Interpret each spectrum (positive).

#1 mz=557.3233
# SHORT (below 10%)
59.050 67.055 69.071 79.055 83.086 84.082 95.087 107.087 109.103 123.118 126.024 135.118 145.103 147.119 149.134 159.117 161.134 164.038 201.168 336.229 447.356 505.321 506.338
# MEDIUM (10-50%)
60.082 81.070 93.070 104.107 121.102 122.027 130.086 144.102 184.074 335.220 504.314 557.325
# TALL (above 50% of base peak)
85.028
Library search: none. Formula: undetermined. Low-mass fragments fit 121.102 C9H13+, 107.087 C8H11+, 104.107 C5H14NO+, 95.087 C7H11+, 93.070 C7H9+, 85.028 C4H5O2+, 84.082 C5H10N+, 83.086 C6H11+, 81.070 C6H9+, 79.055 C6H7+, 69.071 C5H9+, 67.055 C5H7+, 60.082 C3H10N+, 59.050 C3H7O+. Elutes at 4.6 min.

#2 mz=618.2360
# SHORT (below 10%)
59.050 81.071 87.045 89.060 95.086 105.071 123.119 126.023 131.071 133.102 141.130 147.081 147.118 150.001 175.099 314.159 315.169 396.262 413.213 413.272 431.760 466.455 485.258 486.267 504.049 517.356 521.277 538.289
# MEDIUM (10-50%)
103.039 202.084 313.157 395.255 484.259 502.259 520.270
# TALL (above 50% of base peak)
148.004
Ion C26H45NNaO10S2+, likely [M+Na]+ of C26H45NO10S2; structure open. Elutes at 4.7 min.
Assigned peaks: 520.270 C26H43NNaO6S+ loss of H2O4S; 484.259 C21H42NO9S+; 396.262 C19H42NO3S2+; 202.084 C10H13NNaO2+; 103.039 C4H7O3+; 87.045 C4H7O2+; 59.050 C3H7O+

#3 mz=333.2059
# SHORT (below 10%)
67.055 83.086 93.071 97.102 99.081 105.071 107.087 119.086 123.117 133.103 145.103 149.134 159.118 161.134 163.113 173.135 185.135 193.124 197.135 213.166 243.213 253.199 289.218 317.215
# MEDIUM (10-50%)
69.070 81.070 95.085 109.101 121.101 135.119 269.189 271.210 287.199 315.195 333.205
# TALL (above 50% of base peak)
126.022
Ion C20H29O4+, likely [M+H]+ of C20H28O4; structure open. Elutes at 4.7 min.

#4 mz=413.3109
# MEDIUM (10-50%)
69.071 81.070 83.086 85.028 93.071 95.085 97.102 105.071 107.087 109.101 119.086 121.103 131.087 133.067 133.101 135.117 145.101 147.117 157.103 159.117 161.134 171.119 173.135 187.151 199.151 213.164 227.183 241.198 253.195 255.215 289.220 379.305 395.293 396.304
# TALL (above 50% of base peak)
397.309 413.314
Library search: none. Formula: undetermined. Low-mass fragments fit 159.117 C12H15+, 147.117 C11H15+, 145.101 C11H13+, 135.117 C10H15+, 133.101 C10H13+, 119.086 C9H11+, 109.101 C8H13+, 107.087 C8H11+, 105.071 C8H9+, 97.102 C7H13+, 95.085 C7H11+, 93.071 C7H9+, 85.028 C4H5O2+, 83.086 C6H11+, 81.070 C6H9+, 69.071 C5H9+. Elutes at 4.7 min.

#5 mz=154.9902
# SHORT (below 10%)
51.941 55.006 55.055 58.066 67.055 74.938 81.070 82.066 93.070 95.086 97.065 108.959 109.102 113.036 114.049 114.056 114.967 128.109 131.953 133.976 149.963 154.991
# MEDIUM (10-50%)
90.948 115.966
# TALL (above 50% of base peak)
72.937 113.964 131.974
Reads as inorganic or metal-containing ion. Elutes at 4.7 min.

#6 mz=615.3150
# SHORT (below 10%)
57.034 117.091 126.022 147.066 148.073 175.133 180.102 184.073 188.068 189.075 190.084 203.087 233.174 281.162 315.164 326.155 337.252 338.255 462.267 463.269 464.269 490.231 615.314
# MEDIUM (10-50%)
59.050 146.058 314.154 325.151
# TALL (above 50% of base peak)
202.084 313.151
[M+Na]+ of C33H44N4O6; best candidate, uncertain: Urobilinogen, CCC1=C(C)C(Cc2[nH]c(Cc3[nH]c(CC4NC(=O)C(C)=C4CC)c(C)c3CCC(=O)O)c(CCC(=O)O)c2C)NC1=O. Likely class: Tetrapyrroles and derivatives. Elutes at 4.6 min.
Assigned peaks: 615.314 C33H44N4NaO6+ precursor; 202.084 C10H13NNaO2+; 190.084 C9H13NNaO2+; 188.068 C9H11NNaO2+; 146.058 C7H9NNaO+; 117.091 C6H13O2+; 59.050 C3H7O+
Chance of each structure for C33H44N4O6 [M+Na]+: 55% Urobilinogen, CCC1=C(C)C(Cc2[nH]c(Cc3[nH]c(CC4NC(=O)C(C)=C4CC)c(C)c3CCC(=O)O)c(CCC(=O)O)c2C)NC1=O; 16% CCC1=C(C)C(Cc2[nH]c(Cc3[nH]c(CC4NC(=O)C(CC)=C4C)c(C)c3CCC(=O)O)c(CCC(=O)O)c2C)NC1=O; 29% none of these

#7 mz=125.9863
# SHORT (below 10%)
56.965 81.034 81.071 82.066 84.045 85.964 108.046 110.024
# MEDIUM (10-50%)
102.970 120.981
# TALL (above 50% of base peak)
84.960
Likely calcium adduct ion: CaC3H4NO2+. Elutes at 4.6 min.

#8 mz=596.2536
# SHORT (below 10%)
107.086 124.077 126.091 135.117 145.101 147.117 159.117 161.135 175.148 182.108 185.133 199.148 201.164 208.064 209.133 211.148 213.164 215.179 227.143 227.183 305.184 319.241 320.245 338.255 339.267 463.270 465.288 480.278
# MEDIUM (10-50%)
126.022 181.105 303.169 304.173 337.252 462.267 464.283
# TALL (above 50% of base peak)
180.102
Tentative composition C26H46NO10S2+. Elutes at 4.6 min.
Assigned peaks: 464.283 C22H42NO9+; 462.267 C22H40NO9+; 337.252 C24H33O+; 319.241 C24H31+; 304.173 C18H26NOS+; 227.143 C16H19O+; 209.133 C16H17+; 208.064 C7H14NO4S+; 180.102 C10H14NO2+; 126.022 C2H8NO3S+

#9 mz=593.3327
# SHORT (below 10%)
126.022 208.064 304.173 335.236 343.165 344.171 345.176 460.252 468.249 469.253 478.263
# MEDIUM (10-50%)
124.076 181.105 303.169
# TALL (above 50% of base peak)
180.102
[M+H]+ of C33H44N4O6; best candidate, uncertain: Urobilinogen, CCC1=C(C)C(Cc2[nH]c(Cc3[nH]c(CC4NC(=O)C(C)=C4CC)c(C)c3CCC(=O)O)c(CCC(=O)O)c2C)NC1=O. Likely class: Tetrapyrroles and derivatives. Elutes at 4.6 min.
Assigned peaks: 303.169 C17H23N2O3+; 180.102 C10H14NO2+; 124.076 C7H10NO+
Chance of each structure for C33H44N4O6 [M+H]+: 64% Urobilinogen, CCC1=C(C)C(Cc2[nH]c(Cc3[nH]c(CC4NC(=O)C(C)=C4CC)c(C)c3CCC(=O)O)c(CCC(=O)O)c2C)NC1=O; 6% CCC1=C(C)C(Cc2[nH]c(Cc3[nH]c(CC4NC(=O)C(CC)=C4C)c(C)c3CCC(=O)O)c(CCC(=O)O)c2C)NC1=O; 30% none of these

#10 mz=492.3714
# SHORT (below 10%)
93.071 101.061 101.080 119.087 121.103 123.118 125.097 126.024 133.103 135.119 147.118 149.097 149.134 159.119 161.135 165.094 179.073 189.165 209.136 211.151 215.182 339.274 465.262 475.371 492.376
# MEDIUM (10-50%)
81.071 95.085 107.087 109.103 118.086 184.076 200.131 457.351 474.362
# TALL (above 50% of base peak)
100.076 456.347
Tentative composition C29H50NO5+. This scan alone may not settle the call. Elutes at 4.7 min.
Assigned peaks: 456.347 C29H46NO3+ loss of 2 H2O; 184.076 C12H10NO+; 123.118 C9H15+; 118.086 C5H12NO2+; 100.076 C5H10NO+; 95.085 C7H11+; 93.071 C7H9+; 81.071 C6H9+

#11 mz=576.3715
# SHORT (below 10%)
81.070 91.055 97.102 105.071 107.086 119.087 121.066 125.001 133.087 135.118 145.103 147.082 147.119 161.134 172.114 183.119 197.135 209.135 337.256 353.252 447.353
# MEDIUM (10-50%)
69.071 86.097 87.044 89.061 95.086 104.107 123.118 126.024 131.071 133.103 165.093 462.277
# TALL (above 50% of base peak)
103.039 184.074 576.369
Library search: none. Formula: undetermined. Low-mass fragments fit 133.087 C6H13O3+, 119.087 C9H11+, 107.086 C8H11+, 105.071 C8H9+, 104.107 C5H14NO+, 103.039 C4H7O3+, 97.102 C7H13+, 95.086 C7H11+, 91.055 C7H7+, 89.061 C4H9O2+, 87.044 C4H7O2+, 86.097 C5H12N+, 81.070 C6H9+, 69.071 C5H9+. Elutes at 4.7 min.

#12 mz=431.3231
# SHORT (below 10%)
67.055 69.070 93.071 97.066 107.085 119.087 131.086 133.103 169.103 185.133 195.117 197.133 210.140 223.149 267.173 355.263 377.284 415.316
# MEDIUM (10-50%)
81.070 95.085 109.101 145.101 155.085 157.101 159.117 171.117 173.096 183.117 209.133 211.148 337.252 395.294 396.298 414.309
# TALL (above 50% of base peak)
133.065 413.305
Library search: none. Formula: undetermined. Low-mass fragments fit 171.117 C13H15+, 159.117 C12H15+, 157.101 C12H13+, 155.085 C12H11+, 145.101 C11H13+, 131.086 C10H11+, 109.101 C8H13+, 107.085 C8H11+, 97.066 C6H9O+, 95.085 C7H11+, 93.071 C7H9+, 81.070 C6H9+, 69.070 C5H9+, 67.055 C5H7+. Elutes at 4.6 min.

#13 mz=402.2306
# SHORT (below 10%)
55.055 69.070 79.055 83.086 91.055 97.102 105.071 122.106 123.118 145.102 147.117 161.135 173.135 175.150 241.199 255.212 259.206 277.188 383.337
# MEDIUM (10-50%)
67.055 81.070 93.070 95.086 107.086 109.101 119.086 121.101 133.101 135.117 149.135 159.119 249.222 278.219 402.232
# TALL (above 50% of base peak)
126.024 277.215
Tentative composition C20H36NO5S+. Elutes at 4.7 min.
Assigned peaks: 402.232 C20H36NO5S+ precursor; 277.215 C18H29O2+; 259.206 C18H27O+; 255.212 C19H27+; 249.222 C17H29O+; 241.199 C15H29S+; 173.135 C10H21S+; 161.135 C9H21S+; 147.117 C11H15+; 145.102 C11H13+; 135.117 C10H15+; 133.101 C10H13+; 121.101 C9H13+; 119.086 C9H11+; 109.101 C8H13+; 107.086 C8H11+; 97.102 C7H13+; 95.086 C7H11+; 93.070 C7H9+; 91.055 C7H7+; 83.086 C6H11+; 81.070 C6H9+; 79.055 C6H7+; 69.070 C5H9+; 67.055 C5H7+; 55.055 C4H7+

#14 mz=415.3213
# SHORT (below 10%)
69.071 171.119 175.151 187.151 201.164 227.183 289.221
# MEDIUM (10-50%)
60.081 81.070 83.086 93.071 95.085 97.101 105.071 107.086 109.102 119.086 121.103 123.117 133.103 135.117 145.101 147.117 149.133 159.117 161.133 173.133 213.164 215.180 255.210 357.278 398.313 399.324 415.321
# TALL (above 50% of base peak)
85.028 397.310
Likely trihydroxycholestanoic acid, CC(CCCC(C)C1CCC2C3C(O)CC4CC(O)CCC4(C)C3CC(O)C12C)C(=O)O or a close isomer (C27H46O5, [M+H-2H2O]+). Likely class: Steroids and steroid derivatives. Elutes at 4.6 min.
Assigned peaks: 415.321 C27H43O3+ precursor; 397.310 C27H41O2+ loss of H2O; 357.278 C24H37O2+ loss of C3H6O; 255.210 C19H27+; 215.180 C16H23+; 213.164 C16H21+; 201.164 C15H21+; 173.133 C13H17+; 161.133 C12H17+; 159.117 C12H15+; 149.133 C11H17+; 147.117 C11H15+; 145.101 C11H13+; 135.117 C10H15+; 123.117 C9H15+; 119.086 C9H11+; 107.086 C8H11+; 105.071 C8H9+; 97.101 C7H13+; 95.085 C7H11+; 93.071 C7H9+; 85.028 C4H5O2+; 83.086 C6H11+; 81.070 C6H9+; 69.071 C5H9+
Chance of each structure for C27H46O5 [M+H-2H2O]+: 20% trihydroxycholestanoic acid, CC(CCCC(C)C1CCC2C3C(O)CC4CC(O)CCC4(C)C3CC(O)C12C)C(=O)O; 6% CC(CCCC(C)C1CC(O)C2C3C(O)CC4CC(O)CCC4(C)C3CCC12C)C(=O)O; 4% CCC1C(O)C2C(CC(O)C3(C)C(C(C)CC(C)C(=O)O)CCC23)C2(C)CCC(O)CC12; 70% none of these

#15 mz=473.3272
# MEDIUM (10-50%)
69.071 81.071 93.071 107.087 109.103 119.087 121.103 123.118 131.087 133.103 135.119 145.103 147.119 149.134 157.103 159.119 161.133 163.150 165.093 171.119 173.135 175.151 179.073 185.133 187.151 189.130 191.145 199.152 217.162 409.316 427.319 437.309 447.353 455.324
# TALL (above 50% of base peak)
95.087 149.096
The ion is C29H45O5+. This scan alone may not settle the call. Some main peaks are unassigned, so the spectrum may be mixed. Elutes at 4.7 min.

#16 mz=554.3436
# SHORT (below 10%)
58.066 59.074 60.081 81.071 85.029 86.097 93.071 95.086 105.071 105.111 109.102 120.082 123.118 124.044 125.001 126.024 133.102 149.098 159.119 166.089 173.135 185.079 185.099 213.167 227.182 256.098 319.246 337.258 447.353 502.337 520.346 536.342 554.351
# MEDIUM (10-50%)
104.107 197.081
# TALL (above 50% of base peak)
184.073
Ion C26H53NO9P+, likely [M+H]+ of C26H52NO9P; structure open. Elutes at 4.7 min.
Assigned peaks: 554.351 C26H53NO9P+ precursor; 197.081 C10H13O4+; 184.073 C5H15NO4P+; 104.107 C5H14NO+; 86.097 C5H12N+
Chance of each structure for C26H52NO9P [M+H]+: 23% CC(=O)OC(COCCCCCCCCCCCCCCCC(=O)O)COP(=O)([O-])OCC[N+](C)(C)C; 77% none of these

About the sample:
Organism or sample type: Mus musculus
MS platform: Q-Exactive
Preparation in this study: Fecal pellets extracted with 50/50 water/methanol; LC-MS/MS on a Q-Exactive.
Treatment: intermittent hypoxia (IHH)
Genotype: LDLR knockout
Medium: high-fat diet
Material: feces
Latitude and longitude as deposited: 32.84 N, 117.26 W
Extract: 50/50 water/methanol
Time: collection 6
Cage: 1
Dose: 8 weeks
Setting: In chamber
Dataset: Mouse Fecal Metabolites
